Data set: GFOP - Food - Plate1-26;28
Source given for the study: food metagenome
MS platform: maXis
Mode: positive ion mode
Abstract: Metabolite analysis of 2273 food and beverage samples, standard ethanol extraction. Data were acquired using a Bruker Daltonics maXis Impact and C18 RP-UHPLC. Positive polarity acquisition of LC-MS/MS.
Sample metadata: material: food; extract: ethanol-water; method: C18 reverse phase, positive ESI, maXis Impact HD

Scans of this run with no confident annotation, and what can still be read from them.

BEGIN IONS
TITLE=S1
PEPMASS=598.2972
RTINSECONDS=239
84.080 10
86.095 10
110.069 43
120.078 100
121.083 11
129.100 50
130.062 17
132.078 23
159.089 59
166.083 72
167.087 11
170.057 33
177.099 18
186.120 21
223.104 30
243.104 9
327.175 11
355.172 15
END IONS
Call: By mass alone: 86.095 C5H12N+, 84.080 C5H10N+. No confident formula. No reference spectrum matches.

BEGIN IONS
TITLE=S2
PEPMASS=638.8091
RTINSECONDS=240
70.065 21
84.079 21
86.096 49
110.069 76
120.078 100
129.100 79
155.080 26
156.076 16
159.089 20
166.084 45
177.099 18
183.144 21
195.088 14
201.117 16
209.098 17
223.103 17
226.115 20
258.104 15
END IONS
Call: By mass alone: 86.096 C5H12N+, 84.079 C5H10N+, 70.065 C4H8N+. No confident formula. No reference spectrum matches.

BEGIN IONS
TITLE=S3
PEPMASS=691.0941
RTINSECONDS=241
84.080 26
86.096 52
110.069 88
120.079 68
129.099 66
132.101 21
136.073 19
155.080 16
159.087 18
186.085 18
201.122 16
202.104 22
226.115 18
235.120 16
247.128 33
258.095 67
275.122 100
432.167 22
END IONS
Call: By mass alone: 86.096 C5H12N+, 84.080 C5H10N+. No confident formula. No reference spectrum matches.

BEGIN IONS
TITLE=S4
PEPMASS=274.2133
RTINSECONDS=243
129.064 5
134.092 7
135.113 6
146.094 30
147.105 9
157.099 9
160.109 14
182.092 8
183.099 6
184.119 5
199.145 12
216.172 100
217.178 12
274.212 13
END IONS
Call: Ranked ion formulas (unconfirmed): C18H28NO+ 0.32. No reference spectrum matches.

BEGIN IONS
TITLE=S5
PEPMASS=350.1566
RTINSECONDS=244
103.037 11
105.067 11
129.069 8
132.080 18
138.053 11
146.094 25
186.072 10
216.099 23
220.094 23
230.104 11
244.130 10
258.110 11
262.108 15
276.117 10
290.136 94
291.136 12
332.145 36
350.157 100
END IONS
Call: Mass differences fit H2O to 332.145, C2H4O2 to 290.136. By mass alone: 132.080 C9H10N+, 129.069 C10H9+, 103.037 C4H7O3+. Ranked ion formulas (unconfirmed): C16H25NNaO6+ 0.28. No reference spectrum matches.

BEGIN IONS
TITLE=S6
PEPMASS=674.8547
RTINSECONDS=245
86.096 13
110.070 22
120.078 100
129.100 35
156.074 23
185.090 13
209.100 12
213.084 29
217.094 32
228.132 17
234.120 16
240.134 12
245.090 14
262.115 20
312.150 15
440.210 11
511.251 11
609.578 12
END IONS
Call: By mass alone: 86.096 C5H12N+. No confident formula. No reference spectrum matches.

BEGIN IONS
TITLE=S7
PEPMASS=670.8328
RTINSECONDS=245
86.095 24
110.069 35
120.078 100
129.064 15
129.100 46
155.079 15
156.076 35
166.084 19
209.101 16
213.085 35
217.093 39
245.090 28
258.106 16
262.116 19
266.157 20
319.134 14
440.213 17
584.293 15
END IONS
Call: By mass alone: 86.095 C5H12N+. No confident formula. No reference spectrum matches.

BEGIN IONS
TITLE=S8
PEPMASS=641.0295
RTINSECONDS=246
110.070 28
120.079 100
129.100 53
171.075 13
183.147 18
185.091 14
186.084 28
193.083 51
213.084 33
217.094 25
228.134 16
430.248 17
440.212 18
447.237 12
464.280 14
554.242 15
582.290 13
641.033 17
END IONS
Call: No confident formula. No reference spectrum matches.

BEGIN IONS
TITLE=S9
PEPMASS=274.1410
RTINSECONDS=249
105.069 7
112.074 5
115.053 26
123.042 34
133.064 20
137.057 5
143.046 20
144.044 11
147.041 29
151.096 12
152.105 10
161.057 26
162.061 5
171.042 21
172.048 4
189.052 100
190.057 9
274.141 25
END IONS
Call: Tentatively O=C(C=CC=Cc1ccc(O)c(O)c1)N1CCCCC1 (C16H19NO3, [M+H]+). (p = 0.65).
Fragment ions: 105.069 = C8H9+; 112.074 = C6H10NO+; 115.053 = C9H7+; 123.042 = C7H7O2+; 133.064 = C9H9O+; 143.046 = C10H7O+; 144.044 = C9H6NO+; 147.041 = C9H7O2+; 152.105 = C9H14NO+; 161.057 = C10H9O2+; 171.042 = C11H7O2+; 189.052 = C11H9O3+; 274.141 = precursor
Structure candidates for C16H19NO3 [M+H]+, most likely first: O=C(C=CC=Cc1ccc(O)c(O)c1)N1CCCCC1 0.65; O=C(C=CC=Cc1cccc(O)c1O)N1CCCCC1 (in silico) 0.03; not listed 0.32

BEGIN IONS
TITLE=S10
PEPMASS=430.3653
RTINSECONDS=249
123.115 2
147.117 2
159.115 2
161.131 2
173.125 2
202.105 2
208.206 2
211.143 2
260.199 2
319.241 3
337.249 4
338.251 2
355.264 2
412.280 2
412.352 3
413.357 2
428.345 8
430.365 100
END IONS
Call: Ion formula probably C28H48NO2+.

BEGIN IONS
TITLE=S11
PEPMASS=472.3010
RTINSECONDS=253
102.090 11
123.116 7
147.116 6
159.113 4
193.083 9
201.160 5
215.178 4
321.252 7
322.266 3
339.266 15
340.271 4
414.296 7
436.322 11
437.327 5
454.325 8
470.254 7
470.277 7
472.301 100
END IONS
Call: Likely Glycoursodeoxycholic acid, CC(CCC(=O)NCC(=O)O)C1CCC2C3C(O)CC4CC(O)CCC4(C)C3CCC12C (C26H43NO5, [M+Na]+). Class: Steroids and steroid derivatives. Another ion of the same compound would help confirm this. (p = 0.78).
Fragment ions: 102.090 = C5H12NO+; 123.116 = C9H15+; 147.116 = C11H15+; 215.178 = C16H23+; 322.266 = C18H37NNaO2+; 472.301 = precursor

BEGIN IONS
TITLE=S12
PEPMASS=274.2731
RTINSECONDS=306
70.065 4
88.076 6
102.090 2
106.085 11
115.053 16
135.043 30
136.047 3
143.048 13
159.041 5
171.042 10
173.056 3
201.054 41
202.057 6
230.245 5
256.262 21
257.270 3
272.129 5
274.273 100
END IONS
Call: Composition C16H36NO2+; not identified further.

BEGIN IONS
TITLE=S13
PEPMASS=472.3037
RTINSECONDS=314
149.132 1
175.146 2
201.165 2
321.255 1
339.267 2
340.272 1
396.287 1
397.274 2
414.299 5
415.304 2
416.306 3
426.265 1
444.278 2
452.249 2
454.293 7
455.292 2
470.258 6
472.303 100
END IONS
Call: [M+Na]+ of C26H43NO5; probably Glycoursodeoxycholic acid, CC(CCC(=O)NCC(=O)O)C1CCC2C3C(O)CC4CC(O)CCC4(C)C3CCC12C or a near isomer. Class: Steroids and steroid derivatives. (p = 0.86).
Fragment ions: 149.132 = C11H17+; 175.146 = C13H19+; 339.267 = C24H35O+; 414.299 = C26H40NO3+; 416.306 = C24H43NNaO3+; 454.293 = C26H41NNaO4+; 472.303 = precursor
Structure candidates for C26H43NO5 [M+Na]+, most likely first: Glycohyodeoxycholic acid, CC(CCC(=O)NCC(=O)O)C1CCC2C3CC(O)C4CC(O)CCC4(C)C3CCC12C 0.09; Glycoursodeoxycholic acid, CC(CCC(=O)NCC(=O)O)C1CCC2C3C(O)CC4CC(O)CCC4(C)C3CCC12C 0.04; not listed 0.87

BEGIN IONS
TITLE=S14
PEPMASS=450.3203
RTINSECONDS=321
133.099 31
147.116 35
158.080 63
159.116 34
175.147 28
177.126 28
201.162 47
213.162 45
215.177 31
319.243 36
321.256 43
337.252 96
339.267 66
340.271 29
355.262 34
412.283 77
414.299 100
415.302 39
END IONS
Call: Likely Glycoursodeoxycholic acid, CC(CCC(=O)NCC(=O)O)C1CCC2C3C(O)CC4CC(O)CCC4(C)C3CCC12C (C26H43NO5, [M+H]+). Class: Steroids and steroid derivatives. This scan alone may not settle the call. (p = 0.78).
Fragment ions: 133.099 = C10H13+; 147.116 = C11H15+; 158.080 = C7H12NO3+; 159.116 = C12H15+; 175.147 = C13H19+; 177.126 = C12H17O+; 201.162 = C15H21+; 213.162 = C16H21+; 215.177 = C16H23+; 319.243 = C17H35O5+; 321.256 = C24H33+; 337.252 = C24H33O+; 339.267 = C24H35O+; 355.262 = C24H35O2+; 414.299 = C26H40NO3+
Structure candidates for C26H43NO5 [M+H]+, most likely first: Glycoursodeoxycholic acid, CC(CCC(=O)NCC(=O)O)C1CCC2C3C(O)CC4CC(O)CCC4(C)C3CCC12C 0.78; glycodeoxycholic acid, CC(CCC(=O)NCC(=O)O)C1CCC2C3CCC4CC(O)CCC4(C)C3CC(O)C12C 0.03; not listed 0.19

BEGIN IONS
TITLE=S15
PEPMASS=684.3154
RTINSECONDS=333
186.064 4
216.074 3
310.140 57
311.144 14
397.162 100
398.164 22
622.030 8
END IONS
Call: Ranked ion formulas (unconfirmed): C33H51NO12P+ 0.14; C40H46NO9+ 0.13. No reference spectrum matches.
